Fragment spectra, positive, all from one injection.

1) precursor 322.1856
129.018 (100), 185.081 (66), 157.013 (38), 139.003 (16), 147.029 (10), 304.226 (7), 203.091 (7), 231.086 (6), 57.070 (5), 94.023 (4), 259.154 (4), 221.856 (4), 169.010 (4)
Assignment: Tentatively 1,3-Dibutyl citrate, CCCCOC(=O)CC(O)(CC(=O)OCCCC)C(=O)O or a related isomer (C14H24O7, [M+NH4]+). Class: Carboxylic acids and derivatives. Estimated probability 0.51. RT 253 s.
Peak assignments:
259.154 C13H23O5+ loss of CH5NO2
203.091 C9H15O5+
157.013 C6H5O5+
147.029 C5H7O5+
129.018 C5H5O4+
57.070 C4H9+
Structure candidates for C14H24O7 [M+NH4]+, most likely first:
28% 1,3-Dibutyl citrate, CCCCOC(=O)CC(O)(CC(=O)OCCCC)C(=O)O
9% 5-butoxy-3-butoxycarbonyl-3-hydroxy-5-oxopentanoic acid, CCCCOC(=O)CC(O)(CC(=O)O)C(=O)OCCCC
63% none of these

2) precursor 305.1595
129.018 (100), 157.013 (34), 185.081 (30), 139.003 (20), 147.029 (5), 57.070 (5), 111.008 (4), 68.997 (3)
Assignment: Tentatively 5-butoxy-3-butoxycarbonyl-3-hydroxy-5-oxopentanoic acid, CCCCOC(=O)CC(O)(CC(=O)O)C(=O)OCCCC or a related isomer (C14H24O7, [M+H]+). Class: Carboxylic acids and derivatives. Estimated probability 0.52. RT 253 s.
Peak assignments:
185.081 C9H13O4+
157.013 C6H5O5+
147.029 C5H7O5+
129.018 C5H5O4+
111.008 C5H3O3+
57.070 C4H9+
Structure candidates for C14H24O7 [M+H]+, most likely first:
22% 5-butoxy-3-butoxycarbonyl-3-hydroxy-5-oxopentanoic acid, CCCCOC(=O)CC(O)(CC(=O)O)C(=O)OCCCC
22% 1,3-Dibutyl citrate, CCCCOC(=O)CC(O)(CC(=O)OCCCC)C(=O)O
3% CCCCOC(=O)CC(O)(CC(=O)OCC)C(=O)OCC
53% none of these

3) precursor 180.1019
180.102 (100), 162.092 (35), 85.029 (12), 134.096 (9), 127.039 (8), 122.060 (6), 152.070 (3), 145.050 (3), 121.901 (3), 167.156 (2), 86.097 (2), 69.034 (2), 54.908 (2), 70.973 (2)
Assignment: Ion C10H14NO2+, likely [M+H]+ of C10H13NO2; structure open. Estimated probability 0.82. RT 30 s.
Peak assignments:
180.102 C10H14NO2+ (precursor)
162.092 C10H12NO+ loss of H2O
152.070 C8H10NO2+ loss of C2H4
134.096 C9H12N+ loss of CH2O2
122.060 C7H8NO+ loss of C3H6O
85.029 C4H5O2+ loss of C6H9N
69.034 C4H5O+

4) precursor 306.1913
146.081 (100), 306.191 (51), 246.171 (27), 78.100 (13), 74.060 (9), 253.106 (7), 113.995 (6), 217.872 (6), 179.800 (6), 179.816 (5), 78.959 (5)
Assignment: Mass differences fit C2H4O2 to 246.171. Tentative formulas, best first: C14H28NO6+ (57% of fragment height). If C14H28NO6+: assigned ions: 246.171 C12H24NO4+, 146.081 C6H12NO3+, 74.060 C3H8NO+. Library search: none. RT 60 s.

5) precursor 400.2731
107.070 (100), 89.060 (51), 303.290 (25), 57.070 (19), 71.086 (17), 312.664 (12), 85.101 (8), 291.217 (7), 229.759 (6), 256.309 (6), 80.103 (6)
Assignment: Tentatively 2-(2-tetradecoxyethoxy)ethyl hydrogen sulfate, CCCCCCCCCCCCCCOCCOCCOS(=O)(=O)O or a related isomer (C18H38O6S, [M+NH4]+). Class: Organic sulfuric acids and derivatives. Estimated probability 0.58. RT 345 s.
Peak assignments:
303.290 C18H39O3+ loss of H3NO3S
291.217 C15H31O5+
107.070 C4H11O3+
89.060 C4H9O2+
85.101 C6H13+
71.086 C5H11+
57.070 C4H9+
Structure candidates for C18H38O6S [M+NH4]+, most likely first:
58% 2-(2-tetradecoxyethoxy)ethyl hydrogen sulfate, CCCCCCCCCCCCCCOCCOCCOS(=O)(=O)O
42% none of these

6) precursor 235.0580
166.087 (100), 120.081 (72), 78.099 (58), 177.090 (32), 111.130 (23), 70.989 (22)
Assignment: No formula scored well. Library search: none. RT 55 s.

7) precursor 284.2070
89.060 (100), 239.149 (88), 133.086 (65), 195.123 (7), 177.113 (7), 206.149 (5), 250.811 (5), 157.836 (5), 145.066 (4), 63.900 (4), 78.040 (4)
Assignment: [M+NH4]+ of C12H26O6; best candidate, uncertain: 3,6,9,12,15-Pentaoxaheptadecan-1-ol, CCOCCOCCOCCOCCOCCO. Class: Organooxygen compounds. Estimated probability 0.54. RT 35 s.
Peak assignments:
239.149 C10H23O6+ loss of C2H7N
195.123 C8H19O5+ loss of C4H11NO
133.086 C6H13O3+
89.060 C4H9O2+
Structure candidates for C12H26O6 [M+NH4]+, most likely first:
54% 3,6,9,12,15-Pentaoxaheptadecan-1-ol, CCOCCOCCOCCOCCOCCO
46% none of these

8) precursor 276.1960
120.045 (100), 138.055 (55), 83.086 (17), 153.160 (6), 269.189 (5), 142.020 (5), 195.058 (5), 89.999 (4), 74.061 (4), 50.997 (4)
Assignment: [M+H]+ of C17H25NO2; best candidate, uncertain: Menthyl anthranilate, CC1CCC(C(C)C)C(OC(=O)c2ccccc2N)C1. Class: Prenol lipids. Estimated probability 0.68. RT 385 s.
Peak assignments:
138.055 C7H8NO2+
120.045 C7H6NO+
83.086 C6H11+
Structure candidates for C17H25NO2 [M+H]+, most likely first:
68% Menthyl anthranilate, CC1CCC(C(C)C)C(OC(=O)c2ccccc2N)C1
15% Citronellyl anthranilate, CC(C)=CCCC(C)CCOC(=O)c1ccccc1N
17% none of these

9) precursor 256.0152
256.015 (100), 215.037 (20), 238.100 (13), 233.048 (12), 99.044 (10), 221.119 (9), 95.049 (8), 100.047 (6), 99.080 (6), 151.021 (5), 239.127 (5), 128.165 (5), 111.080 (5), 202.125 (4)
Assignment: No formula scored well. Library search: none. RT 156 s.

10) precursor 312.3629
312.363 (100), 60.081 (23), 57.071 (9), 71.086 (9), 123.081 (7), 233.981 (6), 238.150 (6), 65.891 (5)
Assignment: [M]+ of C21H46N; probably trimethyl(octadecyl)azanium, CCCCCCCCCCCCCCCCCC[N+](C)(C)C or a near isomer. Class: Organonitrogen compounds. Estimated probability 0.73. RT 378 s.
Peak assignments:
312.363 C21H46N+ (precursor)
71.086 C5H11+
60.081 C3H10N+
57.071 C4H9+
Structure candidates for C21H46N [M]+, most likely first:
73% trimethyl(octadecyl)azanium, CCCCCCCCCCCCCCCCCC[N+](C)(C)C
27% none of these

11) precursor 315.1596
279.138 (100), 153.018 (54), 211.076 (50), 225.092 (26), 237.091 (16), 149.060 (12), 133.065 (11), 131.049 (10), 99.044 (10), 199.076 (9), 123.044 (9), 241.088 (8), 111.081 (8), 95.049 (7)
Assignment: Ion C19H23O4+, likely [M+H]+ of C19H22O4; structure open. Estimated probability 0.87. RT 160 s.
Peak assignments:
279.138 C19H19O2+ loss of 2 H2O
237.091 C16H13O2+ loss of C3H10O2
211.076 C14H11O2+
199.076 C13H11O2+
153.018 C7H5O4+
149.060 C9H9O2+
133.065 C9H9O+
131.049 C9H7O+
123.044 C7H7O2+
111.081 C7H11O+
99.044 C5H7O2+
95.049 C6H7O+
Structure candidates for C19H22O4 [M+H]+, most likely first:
30% Oc1ccc2cc1Oc1ccc(cc1)CCC(O)CC(O)CC2
5% Oc1ccc2cc1Oc1ccc(cc1)CCCCC(O)C(O)C2 (in silico)
65% none of these

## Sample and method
Sample origin: Homo sapiens
MS platform: Q Exactive
Material: skin swab
Project: Pharm vs Control Skin study
Tags: Skin, Metabolomics, Drugs
MassIVE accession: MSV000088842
